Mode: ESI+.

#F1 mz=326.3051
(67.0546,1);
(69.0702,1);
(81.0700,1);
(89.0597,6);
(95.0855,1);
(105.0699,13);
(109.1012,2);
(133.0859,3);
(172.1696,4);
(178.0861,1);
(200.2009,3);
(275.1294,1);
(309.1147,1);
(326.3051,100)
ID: Best ion formula, uncertain: C20H40NO2+. Another ion of the same compound would help confirm this. Confidence 0.64. tR 237 s.
Peaks:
m/z 67.0546 C5H7+
m/z 69.0702 C5H9+
m/z 81.0700 C6H9+
m/z 95.0855 C7H11+
m/z 105.0699 C8H9+
m/z 109.1012 C8H13+
m/z 172.1696 C10H22NO+ (C10H18O lost)
m/z 200.2009 C12H26NO+ (C8H14O lost)
m/z 326.3051 C20H40NO2+ (precursor)

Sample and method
Source: Homo sapiens
MS platform: Q Exactive
Study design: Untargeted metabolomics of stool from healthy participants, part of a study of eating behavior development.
Material: stool
Clinical group: healthy
Extract: ethanol-water (9:1)
Method: C18 RP-UHPLC, Q Exactive, positive mode
Project: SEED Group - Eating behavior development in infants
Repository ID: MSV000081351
